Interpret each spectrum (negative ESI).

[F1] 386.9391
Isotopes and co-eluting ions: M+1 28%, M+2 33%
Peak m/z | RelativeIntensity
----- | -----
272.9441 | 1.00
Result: Reads as inorganic or metal-containing ion. A better scan would help confirm this. Confidence 0.78. Eluted at 9.7 min. Collision energy 35.

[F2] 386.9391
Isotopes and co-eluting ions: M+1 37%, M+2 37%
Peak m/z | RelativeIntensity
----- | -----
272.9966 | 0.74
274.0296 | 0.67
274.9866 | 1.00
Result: Reads as inorganic or metal-containing ion. A better scan would help confirm this. Confidence 0.78. Eluted at 10.1 min. Collision energy 35.

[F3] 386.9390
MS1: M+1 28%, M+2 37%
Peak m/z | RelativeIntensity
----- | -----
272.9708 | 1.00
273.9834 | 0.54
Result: Reads as inorganic or metal-containing ion. A better scan would help confirm this. Confidence 0.78. Eluted at 9.7 min. Collision energy 35.

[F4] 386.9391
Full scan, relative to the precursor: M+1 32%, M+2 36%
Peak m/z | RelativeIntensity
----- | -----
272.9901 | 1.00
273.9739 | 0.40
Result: Reads as inorganic or metal-containing ion. A better scan would help confirm this. Confidence 0.78. Eluted at 10.1 min. Collision energy 35.

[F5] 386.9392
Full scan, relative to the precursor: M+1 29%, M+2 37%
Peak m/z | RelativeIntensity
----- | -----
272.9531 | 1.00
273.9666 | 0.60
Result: Reads as inorganic or metal-containing ion. A better scan would help confirm this. Confidence 0.78. Eluted at 10.1 min. Collision energy 35.

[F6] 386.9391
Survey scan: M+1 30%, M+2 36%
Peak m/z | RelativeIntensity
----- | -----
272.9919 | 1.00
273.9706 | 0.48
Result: Reads as inorganic or metal-containing ion. A better scan would help confirm this. Confidence 0.78. Eluted at 9.7 min. Collision energy 35.

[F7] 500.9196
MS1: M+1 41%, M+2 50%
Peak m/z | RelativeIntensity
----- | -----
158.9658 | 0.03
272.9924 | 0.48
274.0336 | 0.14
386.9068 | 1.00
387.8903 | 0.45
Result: Reads as inorganic or metal-containing ion. Confidence 0.65. Eluted at 10.2 min. Collision energy 35.

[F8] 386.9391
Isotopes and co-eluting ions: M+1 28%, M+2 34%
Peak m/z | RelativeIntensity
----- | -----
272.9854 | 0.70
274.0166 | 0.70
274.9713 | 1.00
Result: Reads as inorganic or metal-containing ion. A better scan would help confirm this. Confidence 0.78. Eluted at 9.7 min. Collision energy 35.

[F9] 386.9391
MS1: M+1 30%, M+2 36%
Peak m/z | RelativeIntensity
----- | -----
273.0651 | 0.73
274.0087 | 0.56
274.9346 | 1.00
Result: Reads as inorganic or metal-containing ion. A better scan would help confirm this. Confidence 0.78. Eluted at 9.7 min. Collision energy 35.

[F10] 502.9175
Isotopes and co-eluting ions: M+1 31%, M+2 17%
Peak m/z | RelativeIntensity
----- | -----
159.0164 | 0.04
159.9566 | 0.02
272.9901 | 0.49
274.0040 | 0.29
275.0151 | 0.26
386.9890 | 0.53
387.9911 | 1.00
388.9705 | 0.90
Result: Reads as inorganic or metal-containing ion. A better scan would help confirm this. Confidence 0.78. Eluted at 9.8 min. Collision energy 35.

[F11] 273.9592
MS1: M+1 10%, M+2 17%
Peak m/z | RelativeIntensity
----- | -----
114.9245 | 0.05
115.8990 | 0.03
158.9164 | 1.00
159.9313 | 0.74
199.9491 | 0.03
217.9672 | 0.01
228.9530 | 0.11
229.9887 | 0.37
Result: Reads as inorganic or metal-containing ion. Confidence 0.65. Eluted at 9.9 min. Collision energy 35.

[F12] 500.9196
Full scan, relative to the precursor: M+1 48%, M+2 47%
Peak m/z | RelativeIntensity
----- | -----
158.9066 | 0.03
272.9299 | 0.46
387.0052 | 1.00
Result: Reads as inorganic or metal-containing ion. A better scan would help confirm this. Confidence 0.78. Eluted at 10.1 min. Collision energy 35.

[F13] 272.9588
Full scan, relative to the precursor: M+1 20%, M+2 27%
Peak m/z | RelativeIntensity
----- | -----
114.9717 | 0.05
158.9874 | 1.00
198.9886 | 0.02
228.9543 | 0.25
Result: Reads as inorganic or metal-containing ion. Confidence 0.65. Eluted at 10.1 min. Collision energy 35.

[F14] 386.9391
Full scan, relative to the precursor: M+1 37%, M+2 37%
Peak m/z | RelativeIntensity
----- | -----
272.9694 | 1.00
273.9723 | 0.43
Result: Reads as inorganic or metal-containing ion. A better scan would help confirm this. Confidence 0.78. Eluted at 10.1 min. Collision energy 35.

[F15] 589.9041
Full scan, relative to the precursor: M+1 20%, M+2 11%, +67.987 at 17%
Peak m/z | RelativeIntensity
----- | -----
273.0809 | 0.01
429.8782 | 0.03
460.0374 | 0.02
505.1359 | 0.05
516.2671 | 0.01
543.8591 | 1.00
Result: Reads as inorganic or metal-containing ion. Confidence 0.65. Eluted at 10.1 min. Collision energy 35.

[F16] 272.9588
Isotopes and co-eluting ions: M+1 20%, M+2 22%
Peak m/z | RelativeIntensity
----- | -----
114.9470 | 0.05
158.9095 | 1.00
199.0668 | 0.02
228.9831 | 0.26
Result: Reads as inorganic or metal-containing ion. A better scan would help confirm this. Confidence 0.78. Eluted at 9.6 min. Collision energy 35.

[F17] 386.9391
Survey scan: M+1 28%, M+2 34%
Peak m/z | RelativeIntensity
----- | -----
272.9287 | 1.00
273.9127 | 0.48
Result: Reads as inorganic or metal-containing ion. A better scan would help confirm this. Confidence 0.78. Eluted at 9.7 min. Collision energy 35.

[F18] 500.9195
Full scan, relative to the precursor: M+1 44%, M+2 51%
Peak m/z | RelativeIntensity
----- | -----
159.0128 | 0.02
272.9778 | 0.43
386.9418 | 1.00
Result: Reads as inorganic or metal-containing ion. A better scan would help confirm this. Confidence 0.78. Eluted at 9.7 min. Collision energy 35.

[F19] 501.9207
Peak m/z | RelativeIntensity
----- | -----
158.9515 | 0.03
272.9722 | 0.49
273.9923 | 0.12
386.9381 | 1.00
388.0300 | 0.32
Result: Reads as inorganic or metal-containing ion. Confidence 0.65. Eluted at 10.1 min. Collision energy 35.

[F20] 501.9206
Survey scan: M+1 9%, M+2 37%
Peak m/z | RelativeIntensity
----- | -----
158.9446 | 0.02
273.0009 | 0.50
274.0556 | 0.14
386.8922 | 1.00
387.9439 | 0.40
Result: Reads as inorganic or metal-containing ion. Confidence 0.65. Eluted at 9.8 min. Collision energy 35.

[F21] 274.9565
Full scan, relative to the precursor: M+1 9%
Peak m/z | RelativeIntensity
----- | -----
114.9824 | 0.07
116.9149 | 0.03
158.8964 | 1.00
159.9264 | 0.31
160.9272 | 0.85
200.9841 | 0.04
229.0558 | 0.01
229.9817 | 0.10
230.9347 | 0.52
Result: Reads as inorganic or metal-containing ion. A better scan would help confirm this. Confidence 0.78. Eluted at 9.8 min. Collision energy 35.

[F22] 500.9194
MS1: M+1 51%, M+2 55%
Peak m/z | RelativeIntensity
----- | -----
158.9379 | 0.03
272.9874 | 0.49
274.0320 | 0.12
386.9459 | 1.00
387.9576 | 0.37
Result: Reads as inorganic or metal-containing ion. Confidence 0.65. Eluted at 9.7 min. Collision energy 35.

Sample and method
Listed for the study as a whole: Petroselinum crispum, blank sample
Instrument: LTQ-FT (Thermo Fisher Scientific)
This injection: organism: Petroselinum crispum; tissue: root; cultivar: Paramount
Data set: LC-MS analysis of parsley
